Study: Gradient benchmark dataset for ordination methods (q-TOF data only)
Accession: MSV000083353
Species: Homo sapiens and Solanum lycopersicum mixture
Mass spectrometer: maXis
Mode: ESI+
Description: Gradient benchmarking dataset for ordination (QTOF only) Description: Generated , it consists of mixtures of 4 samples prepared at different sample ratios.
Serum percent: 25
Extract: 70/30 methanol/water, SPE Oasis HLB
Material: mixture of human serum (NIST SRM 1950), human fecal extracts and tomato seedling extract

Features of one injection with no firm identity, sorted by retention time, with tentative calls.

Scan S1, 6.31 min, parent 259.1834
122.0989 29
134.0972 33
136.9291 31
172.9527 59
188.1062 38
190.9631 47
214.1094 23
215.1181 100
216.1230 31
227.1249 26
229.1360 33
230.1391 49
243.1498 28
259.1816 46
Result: Not annotated.

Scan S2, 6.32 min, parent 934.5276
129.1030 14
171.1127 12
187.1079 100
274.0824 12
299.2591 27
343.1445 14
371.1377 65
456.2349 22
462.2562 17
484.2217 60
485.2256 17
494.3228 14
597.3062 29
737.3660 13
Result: Low-mass fragments fit 129.1030 C6H13N2O+.

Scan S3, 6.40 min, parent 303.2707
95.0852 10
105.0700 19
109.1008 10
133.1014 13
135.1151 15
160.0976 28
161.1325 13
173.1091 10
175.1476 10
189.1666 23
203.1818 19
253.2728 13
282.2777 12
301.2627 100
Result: Tentative composition C21H35O+. Some main peaks are unassigned, so the spectrum may be mixed.

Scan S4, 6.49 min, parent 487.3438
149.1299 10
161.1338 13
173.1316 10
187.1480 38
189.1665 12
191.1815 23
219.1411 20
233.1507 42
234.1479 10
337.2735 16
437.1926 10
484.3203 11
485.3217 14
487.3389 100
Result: Low-mass fragments fit 173.1316 C13H17+.

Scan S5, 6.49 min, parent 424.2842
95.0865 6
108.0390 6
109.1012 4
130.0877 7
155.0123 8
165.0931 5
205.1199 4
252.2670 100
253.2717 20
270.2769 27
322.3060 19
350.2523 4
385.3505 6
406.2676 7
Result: Tentative composition C20H43NO6P+.

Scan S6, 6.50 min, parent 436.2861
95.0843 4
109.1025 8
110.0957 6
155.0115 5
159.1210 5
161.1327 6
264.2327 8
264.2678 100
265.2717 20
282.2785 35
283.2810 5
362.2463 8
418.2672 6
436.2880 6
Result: Tentative composition C21H43NO6P+. Estimated probability 0.67.
Peaks:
362.2463 C18H37NO4P+
282.2785 C18H36NO+
264.2678 C18H34N+
264.2327 C17H30NO+
161.1327 C12H17+
110.0957 C7H12N+

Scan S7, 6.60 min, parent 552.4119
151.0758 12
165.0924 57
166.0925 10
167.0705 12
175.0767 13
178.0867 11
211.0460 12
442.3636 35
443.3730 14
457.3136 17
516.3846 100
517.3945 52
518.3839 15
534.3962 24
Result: Neutral losses: H2O to 534.3962. Low-mass fragments fit 151.0758 C9H11O2+.

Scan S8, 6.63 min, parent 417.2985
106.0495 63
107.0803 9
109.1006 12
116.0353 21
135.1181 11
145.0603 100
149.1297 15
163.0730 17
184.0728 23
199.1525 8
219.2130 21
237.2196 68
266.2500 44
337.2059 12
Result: Tentative composition C21H41N2O6+. A better scan would help confirm this.

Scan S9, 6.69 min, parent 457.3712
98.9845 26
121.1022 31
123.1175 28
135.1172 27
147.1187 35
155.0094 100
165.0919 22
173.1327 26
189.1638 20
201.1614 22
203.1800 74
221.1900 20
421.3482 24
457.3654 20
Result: Ion formula C30H49O3+; adduct and structure open. Estimated probability 0.98.
Peaks:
457.3654 C30H49O3+ precursor
421.3482 C30H45O+
221.1900 C15H25O+
203.1800 C15H23+
189.1638 C14H21+
173.1327 C13H17+
165.0919 C10H13O2+
135.1172 C10H15+
123.1175 C9H15+
121.1022 C9H13+

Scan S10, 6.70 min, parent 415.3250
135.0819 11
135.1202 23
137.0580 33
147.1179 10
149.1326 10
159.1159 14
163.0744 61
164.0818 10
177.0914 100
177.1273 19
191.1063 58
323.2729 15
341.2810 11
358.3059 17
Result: Tentative composition C27H43O3+. A better scan would help confirm this. Estimated probability 0.89.
Peaks:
323.2729 C24H35+
191.1063 C12H15O2+
177.1273 C12H17O+
177.0914 C11H13O2+
163.0744 C10H11O2+
159.1159 C12H15+
149.1326 C11H17+

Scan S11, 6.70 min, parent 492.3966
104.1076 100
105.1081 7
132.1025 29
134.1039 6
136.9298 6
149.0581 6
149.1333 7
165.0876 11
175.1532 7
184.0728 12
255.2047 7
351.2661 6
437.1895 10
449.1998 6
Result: Low-mass fragments fit 149.1333 C11H17+, 132.1025 C6H14NO2+, 104.1076 C5H14NO+. Possible markers: 104.1076 (choline).

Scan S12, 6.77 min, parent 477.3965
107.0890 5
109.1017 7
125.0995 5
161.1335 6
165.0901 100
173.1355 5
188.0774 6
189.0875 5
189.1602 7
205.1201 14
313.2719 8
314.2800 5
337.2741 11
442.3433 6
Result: C30H53O4+; most likely C30H52O4 as [M+H]+. No structure assigned. Estimated probability 0.71.
Peaks:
337.2741 C21H37O3+
165.0901 C10H13O2+
109.1017 C8H13+

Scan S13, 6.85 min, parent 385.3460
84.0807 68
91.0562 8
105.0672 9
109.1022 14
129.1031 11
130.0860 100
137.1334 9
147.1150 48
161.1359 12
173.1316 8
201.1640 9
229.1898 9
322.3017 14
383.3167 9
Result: Likely Lys-C16:0, CCCCCCCCCCCCCCCC(=O)NC(CCCCN)C(=O)O or a close isomer (C22H44N2O3, [M+H]+). Estimated probability 0.76.
Candidates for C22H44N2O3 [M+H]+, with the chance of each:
Lys-C16:0, CCCCCCCCCCCCCCCC(=O)NC(CCCCN)C(=O)O, p=37%
2-amino-6-(hexadecanoylamino)hexanoic acid, CCCCCCCCCCCCCCCC(=O)NCCCCC(N)C(=O)O, p=9%
other, p=54%
Peaks:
201.1640 C15H21+
173.1316 C13H17+
137.1334 C10H17+
130.0860 C6H12NO2+
129.1031 C6H13N2O+
109.1022 C8H13+
84.0807 C5H10N+

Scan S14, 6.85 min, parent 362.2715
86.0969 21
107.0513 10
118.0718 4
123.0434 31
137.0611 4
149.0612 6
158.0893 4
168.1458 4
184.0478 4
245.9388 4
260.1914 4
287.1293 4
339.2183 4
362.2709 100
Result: Ion formula C22H36NO3+; adduct and structure open.

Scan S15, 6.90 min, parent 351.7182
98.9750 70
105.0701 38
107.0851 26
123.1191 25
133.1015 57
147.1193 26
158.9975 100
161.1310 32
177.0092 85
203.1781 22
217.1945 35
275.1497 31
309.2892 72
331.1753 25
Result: Low-mass fragments fit 133.1015 C10H13+, 107.0851 C8H11+, 105.0701 C8H9+.

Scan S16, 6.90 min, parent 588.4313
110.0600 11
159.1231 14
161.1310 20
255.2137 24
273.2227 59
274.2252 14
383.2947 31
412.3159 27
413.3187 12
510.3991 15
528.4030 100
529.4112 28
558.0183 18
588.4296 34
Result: Tentative composition C35H58NO6+. Estimated probability 0.52.
Peaks:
588.4296 C35H58NO6+ precursor
529.4112 C33H55NO4+•
528.4030 C33H54NO4+
383.2947 C26H39O2+
273.2227 C19H29O+
110.0600 C6H8NO+

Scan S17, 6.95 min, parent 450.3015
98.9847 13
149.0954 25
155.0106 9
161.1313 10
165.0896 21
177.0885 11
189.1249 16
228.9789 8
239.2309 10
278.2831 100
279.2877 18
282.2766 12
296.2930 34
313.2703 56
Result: Tentative composition C22H45NO6P+.

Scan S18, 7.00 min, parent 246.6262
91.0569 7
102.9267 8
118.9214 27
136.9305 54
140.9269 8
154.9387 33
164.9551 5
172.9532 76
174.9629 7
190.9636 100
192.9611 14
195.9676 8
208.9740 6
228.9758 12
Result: Reads as inorganic or metal-containing ion. Estimated probability 0.80.

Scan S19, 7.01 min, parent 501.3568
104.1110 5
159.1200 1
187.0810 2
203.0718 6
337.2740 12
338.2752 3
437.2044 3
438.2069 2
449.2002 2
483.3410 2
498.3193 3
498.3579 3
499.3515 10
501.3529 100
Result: Tentative composition C29H50NaO5+. This ion alone may not settle the call.

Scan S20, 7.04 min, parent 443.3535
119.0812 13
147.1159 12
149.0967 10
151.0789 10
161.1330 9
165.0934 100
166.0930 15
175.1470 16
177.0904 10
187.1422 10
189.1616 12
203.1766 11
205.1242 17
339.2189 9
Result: Tentative composition C29H47O3+. A better scan would help confirm this. Some main peaks are unassigned, so the spectrum may be mixed.

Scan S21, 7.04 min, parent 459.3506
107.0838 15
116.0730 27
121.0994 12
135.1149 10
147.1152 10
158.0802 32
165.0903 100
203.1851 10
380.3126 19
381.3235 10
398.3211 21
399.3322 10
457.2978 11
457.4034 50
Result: Ion formula C29H47O4+; adduct and structure open. Some main peaks are unassigned, so the spectrum may be mixed.

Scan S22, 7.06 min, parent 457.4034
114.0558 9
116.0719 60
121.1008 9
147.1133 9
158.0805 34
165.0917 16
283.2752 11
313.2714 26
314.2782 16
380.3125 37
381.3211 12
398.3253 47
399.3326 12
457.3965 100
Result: Neutral losses: C3H9N to 398.3253. Low-mass fragments fit 165.0917 C10H13O2+, 121.1008 C9H13+, 114.0558 C5H8NO2+.

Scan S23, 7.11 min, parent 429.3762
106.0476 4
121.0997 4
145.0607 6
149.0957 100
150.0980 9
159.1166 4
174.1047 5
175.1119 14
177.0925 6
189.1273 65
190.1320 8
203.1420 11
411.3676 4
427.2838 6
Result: Ion formula C29H49O2+; adduct and structure open. A better scan would help confirm this. Estimated probability 0.91.
Peaks:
189.1273 C13H17O+
175.1119 C12H15O+
149.0957 C10H13O+

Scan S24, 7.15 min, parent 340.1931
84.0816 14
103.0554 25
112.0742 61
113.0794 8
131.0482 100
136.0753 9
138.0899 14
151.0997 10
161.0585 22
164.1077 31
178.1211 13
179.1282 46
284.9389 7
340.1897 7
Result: Ion formula C21H26NO3+; adduct and structure open. A better scan would help confirm this.

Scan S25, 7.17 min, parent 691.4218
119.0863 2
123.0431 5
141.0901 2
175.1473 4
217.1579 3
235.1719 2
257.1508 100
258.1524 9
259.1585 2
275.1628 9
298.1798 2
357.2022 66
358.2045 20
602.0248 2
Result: Tentative composition C40H60NaO8+. Estimated probability 0.82.
Peaks:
357.2022 C20H30NaO4+
275.1628 C15H24NaO3+
257.1508 C15H22NaO2+
175.1473 C13H19+
123.0431 C7H7O2+

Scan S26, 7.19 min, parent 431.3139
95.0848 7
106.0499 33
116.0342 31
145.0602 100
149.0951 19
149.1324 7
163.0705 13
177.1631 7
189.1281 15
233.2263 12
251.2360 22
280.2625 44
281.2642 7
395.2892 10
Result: Tentatively N-3-hydroxy-13-methyl-hexadecanoyl glycyl-serine, CC(C)CCCCCCCCCCCC(O)CC(=O)NCC(=O)NC(CO)C(=O)O or a related isomer (C22H42N2O6, [M+H]+). Estimated probability 0.63.
Candidates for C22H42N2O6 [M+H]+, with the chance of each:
N-3-hydroxy-13-methyl-hexadecanoyl glycyl-serine, CC(C)CCCCCCCCCCCC(O)CC(=O)NCC(=O)NC(CO)C(=O)O, p=63%
CCCCCCCCCCCCCCC(O)CC(=O)NCC(=O)NC(CO)C(=O)O (in silico), p=4%
other, p=33%
Peaks:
395.2892 C22H39N2O4+
280.2625 C18H34NO+
251.2360 C17H31O+
233.2263 C17H29+
189.1281 C13H17O+
177.1631 C13H21+
163.0705 C5H11N2O4+
149.1324 C11H17+
145.0602 C5H9N2O3+
116.0342 C4H6NO3+
106.0499 C3H8NO3+
95.0848 C7H11+

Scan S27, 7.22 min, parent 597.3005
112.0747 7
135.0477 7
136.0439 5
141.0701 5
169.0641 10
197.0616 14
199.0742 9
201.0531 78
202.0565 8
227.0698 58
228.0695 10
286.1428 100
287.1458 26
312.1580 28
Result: C36H41N2O6+; most likely C36H40N2O6 as [M+H]+. No structure assigned. A better scan would help confirm this. Estimated probability 0.91.
Candidates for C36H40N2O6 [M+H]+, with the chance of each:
O=C(C1C=CC(C=Cc2ccc3c(c2)OCO3)C(C=Cc2ccc3c(c2)OCO3)C1C(=O)N1CCCCC1)N1CCCCC1, p=7%
Pipercyclobutanamide B, O=C(C=CC1C(C=CC=Cc2ccc3c(c2)OCO3)C(C(=O)N2CCCCC2)C1c1ccc2c(c1)OCO2)N1CCCCC1, p=4%
O=C(C=CC1C(C=Cc2ccc3c(c2)OCO3)C(C=Cc2ccc3c(c2)OCO3)C1C(=O)N1CCCCC1)N1CCCCC1, p=4%
O=C(C=CC1C(C=Cc2ccc3c(c2)OCO3)C(C=CC(=O)N2CCCCC2)C1c1ccc2c(c1)OCO2)N1CCCCC1 (in silico), p=3%
other, p=82%
Peaks:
312.1580 C19H22NO3+
286.1428 C17H20NO3+
227.0698 C14H11O3+
169.0641 C12H9O+
141.0701 C11H9+

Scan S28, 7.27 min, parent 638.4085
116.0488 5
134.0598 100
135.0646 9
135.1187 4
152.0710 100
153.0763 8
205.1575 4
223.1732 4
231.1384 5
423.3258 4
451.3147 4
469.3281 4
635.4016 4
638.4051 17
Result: Tentatively CNc1ccccc1C(=O)OC1CC2(C)C(O)CC3(C)C(C(=O)CC4C5(C)CCC(O)C(C)(CO)C5CCC43C)C2CC1(C)C=O or a related isomer (C38H55NO7, [M+H]+). Class: Prenol lipids. Estimated probability 0.52.
Candidates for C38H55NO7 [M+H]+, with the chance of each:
CNc1ccccc1C(=O)OC1CC2(C)C(O)CC3(C)C(C(=O)CC4C5(C)CCC(O)C(C)(CO)C5CCC43C)C2CC1(C)C=O, p=26%
CNc1ccccc1C(=O)OC1CC2(C)C(O)CC3(C)C4(C)CCC5C(C)(CO)C(O)CCC5(C)C4CC4OC43C2CC1(C)C=O, p=18%
other, p=56%
Peaks:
638.4051 C38H56NO7+ precursor
231.1384 C15H19O2+
152.0710 C8H10NO2+
134.0598 C8H8NO+
116.0488 C8H6N+

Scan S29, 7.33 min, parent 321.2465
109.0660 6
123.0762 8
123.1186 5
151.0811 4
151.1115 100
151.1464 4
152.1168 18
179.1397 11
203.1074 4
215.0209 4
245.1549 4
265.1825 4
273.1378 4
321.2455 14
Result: C20H33O3+; most likely C20H32O3 as [M+H]+. No structure assigned. A better scan would help confirm this. Estimated probability 0.73.
Candidates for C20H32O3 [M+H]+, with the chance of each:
11-(3,4-dimethyl-5-propylfuran-2-yl)undec-10-enoic acid, CCCc1oc(C=CCCCCCCCCC(=O)O)c(C)c1C, p=48%
other, p=52%
Peaks:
321.2455 C20H33O3+ precursor
151.1115 C10H15O+
